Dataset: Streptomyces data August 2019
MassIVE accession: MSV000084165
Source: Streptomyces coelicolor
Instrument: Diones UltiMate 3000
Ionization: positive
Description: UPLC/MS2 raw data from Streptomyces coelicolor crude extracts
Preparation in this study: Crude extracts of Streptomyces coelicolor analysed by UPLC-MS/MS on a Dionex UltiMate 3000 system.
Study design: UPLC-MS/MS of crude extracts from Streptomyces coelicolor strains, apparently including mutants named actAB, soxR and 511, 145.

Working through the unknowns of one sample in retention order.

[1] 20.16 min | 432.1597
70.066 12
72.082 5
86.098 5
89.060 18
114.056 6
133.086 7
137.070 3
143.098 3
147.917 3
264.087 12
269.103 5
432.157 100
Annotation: Low-mass fragments fit 114.056 C5H8NO2+, 89.060 C4H9O2+, 86.098 C5H12N+, 72.082 C4H10N+, 70.066 C4H8N+. Often a marker: 89.060 (polyethylene glycol unit), 86.098 (leucine or isoleucine immonium), 70.066 (proline immonium); isomers are possible.

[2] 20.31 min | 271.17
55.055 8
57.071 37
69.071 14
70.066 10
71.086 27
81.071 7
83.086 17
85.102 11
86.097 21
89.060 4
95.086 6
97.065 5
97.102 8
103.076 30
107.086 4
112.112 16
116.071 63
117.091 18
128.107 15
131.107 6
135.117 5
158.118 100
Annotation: Low-mass fragments fit 112.112 C7H14N+, 97.102 C7H13+, 95.086 C7H11+, 86.097 C5H12N+, 85.102 C6H13+, 83.086 C6H11+, 81.071 C6H9+, 71.086 C5H11+, 70.066 C4H8N+, 69.071 C5H9+, 57.071 C4H9+, 55.055 C4H7+. Often a marker: 86.097 (leucine or isoleucine immonium); isomers are possible.

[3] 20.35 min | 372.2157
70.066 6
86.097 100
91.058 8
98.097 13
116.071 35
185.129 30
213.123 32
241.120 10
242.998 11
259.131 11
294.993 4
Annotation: Low-mass fragments fit 116.071 C5H10NO2+, 98.097 C6H12N+, 86.097 C5H12N+, 70.066 C4H8N+. Often a marker: 86.097 (leucine or isoleucine immonium); isomers are possible.

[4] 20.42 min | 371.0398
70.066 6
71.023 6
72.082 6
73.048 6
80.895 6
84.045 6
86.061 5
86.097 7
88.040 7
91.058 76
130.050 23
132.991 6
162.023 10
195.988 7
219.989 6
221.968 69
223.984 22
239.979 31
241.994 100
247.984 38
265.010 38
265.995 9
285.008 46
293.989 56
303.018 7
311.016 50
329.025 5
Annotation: Low-mass fragments fit 88.040 C3H6NO2+, 86.097 C5H12N+, 84.045 C4H6NO+, 72.082 C4H10N+, 71.023 C2H3N2O+, 70.066 C4H8N+.

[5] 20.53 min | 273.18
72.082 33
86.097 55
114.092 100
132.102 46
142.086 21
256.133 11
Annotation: Low-mass fragments fit 86.097 C5H12N+, 72.082 C4H10N+. Often a marker: 86.097 (leucine or isoleucine immonium); isomers are possible.

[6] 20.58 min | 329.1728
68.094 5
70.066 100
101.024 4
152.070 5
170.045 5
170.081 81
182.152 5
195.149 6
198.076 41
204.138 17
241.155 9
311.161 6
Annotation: Low-mass fragments fit 70.066 C4H8N+. Often a marker: 70.066 (proline immonium); isomers are possible.

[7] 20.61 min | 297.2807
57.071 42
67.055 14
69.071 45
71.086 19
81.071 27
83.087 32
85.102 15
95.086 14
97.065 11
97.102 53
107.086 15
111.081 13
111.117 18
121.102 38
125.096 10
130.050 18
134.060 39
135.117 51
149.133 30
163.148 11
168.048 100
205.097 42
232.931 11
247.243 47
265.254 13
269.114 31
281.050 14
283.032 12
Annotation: Low-mass fragments fit 111.117 C8H15+, 97.102 C7H13+, 95.086 C7H11+, 85.102 C6H13+, 83.087 C6H11+, 81.071 C6H9+, 71.086 C5H11+, 69.071 C5H9+, 67.055 C5H7+, 57.071 C4H9+.

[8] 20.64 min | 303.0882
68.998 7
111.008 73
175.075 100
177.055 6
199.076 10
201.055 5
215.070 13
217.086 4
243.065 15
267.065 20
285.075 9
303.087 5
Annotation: Low-mass fragments fit 111.008 C5H3O3+.

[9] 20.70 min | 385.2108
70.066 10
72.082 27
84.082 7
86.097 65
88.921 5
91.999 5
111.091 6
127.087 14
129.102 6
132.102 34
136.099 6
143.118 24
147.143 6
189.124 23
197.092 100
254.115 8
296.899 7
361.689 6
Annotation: Low-mass fragments fit 86.097 C5H12N+, 84.082 C5H10N+, 72.082 C4H10N+, 70.066 C4H8N+. Often a marker: 86.097 (leucine or isoleucine immonium); isomers are possible.

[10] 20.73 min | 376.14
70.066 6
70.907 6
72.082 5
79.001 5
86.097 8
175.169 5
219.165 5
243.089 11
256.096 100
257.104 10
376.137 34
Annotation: Low-mass fragments fit 86.097 C5H12N+, 70.066 C4H8N+.

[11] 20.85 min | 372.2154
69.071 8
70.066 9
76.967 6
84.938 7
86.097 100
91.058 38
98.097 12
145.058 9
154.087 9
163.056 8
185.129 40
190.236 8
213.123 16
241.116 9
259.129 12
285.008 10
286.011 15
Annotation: Low-mass fragments fit 98.097 C6H12N+, 86.097 C5H12N+, 70.066 C4H8N+, 69.071 C5H9+. Often a marker: 86.097 (leucine or isoleucine immonium); isomers are possible.

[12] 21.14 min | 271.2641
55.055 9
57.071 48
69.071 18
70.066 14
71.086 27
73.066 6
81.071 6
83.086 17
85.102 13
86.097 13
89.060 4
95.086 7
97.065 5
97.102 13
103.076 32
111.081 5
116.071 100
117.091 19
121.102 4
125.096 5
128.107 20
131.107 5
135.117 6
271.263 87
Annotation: Low-mass fragments fit 97.102 C7H13+, 85.102 C6H13+, 83.086 C6H11+, 71.086 C5H11+, 70.066 C4H8N+, 69.071 C5H9+, 57.071 C4H9+, 55.055 C4H7+.

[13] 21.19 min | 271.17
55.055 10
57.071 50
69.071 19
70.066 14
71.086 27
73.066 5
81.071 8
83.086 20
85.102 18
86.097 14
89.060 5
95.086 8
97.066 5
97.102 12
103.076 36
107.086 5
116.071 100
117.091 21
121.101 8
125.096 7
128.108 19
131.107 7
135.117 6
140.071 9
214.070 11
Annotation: Low-mass fragments fit 97.102 C7H13+, 95.086 C7H11+, 86.097 C5H12N+, 85.102 C6H13+, 83.086 C6H11+, 81.071 C6H9+, 71.086 C5H11+, 70.066 C4H8N+, 69.071 C5H9+, 57.071 C4H9+, 55.055 C4H7+.

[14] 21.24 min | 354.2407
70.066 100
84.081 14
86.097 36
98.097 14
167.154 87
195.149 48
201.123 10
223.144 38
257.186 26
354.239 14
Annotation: Low-mass fragments fit 98.097 C6H12N+, 86.097 C5H12N+, 84.081 C5H10N+, 70.066 C4H8N+. Often a marker: 86.097 (leucine or isoleucine immonium), 70.066 (proline immonium); isomers are possible.

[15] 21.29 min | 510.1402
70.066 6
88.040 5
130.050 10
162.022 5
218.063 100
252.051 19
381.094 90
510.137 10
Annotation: Low-mass fragments fit 88.040 C3H6NO2+, 70.066 C4H8N+.

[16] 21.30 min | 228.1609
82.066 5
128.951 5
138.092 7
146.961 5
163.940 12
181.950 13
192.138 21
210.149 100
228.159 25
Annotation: Not annotated.

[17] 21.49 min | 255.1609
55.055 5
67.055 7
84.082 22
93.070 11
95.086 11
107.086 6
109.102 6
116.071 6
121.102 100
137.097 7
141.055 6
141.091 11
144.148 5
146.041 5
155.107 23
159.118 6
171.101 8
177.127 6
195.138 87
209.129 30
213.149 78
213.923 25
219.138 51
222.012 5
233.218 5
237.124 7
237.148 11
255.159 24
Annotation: Low-mass fragments fit 109.102 C8H13+, 107.086 C8H11+, 95.086 C7H11+, 93.070 C7H9+, 84.082 C5H10N+, 67.055 C5H7+. Often a marker: 84.082 (lysine or pipecolate immonium); isomers are possible.

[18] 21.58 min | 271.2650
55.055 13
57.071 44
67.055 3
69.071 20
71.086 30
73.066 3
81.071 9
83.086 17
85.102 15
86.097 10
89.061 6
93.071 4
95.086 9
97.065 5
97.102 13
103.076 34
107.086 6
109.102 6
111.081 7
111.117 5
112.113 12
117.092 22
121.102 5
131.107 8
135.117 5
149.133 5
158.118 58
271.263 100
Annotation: Low-mass fragments fit 111.117 C8H15+, 97.102 C7H13+, 89.061 C4H9O2+, 85.102 C6H13+, 83.086 C6H11+, 71.086 C5H11+, 69.071 C5H9+, 57.071 C4H9+, 55.055 C4H7+.

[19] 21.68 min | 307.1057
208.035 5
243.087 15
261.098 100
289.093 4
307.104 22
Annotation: No confident match or formula.
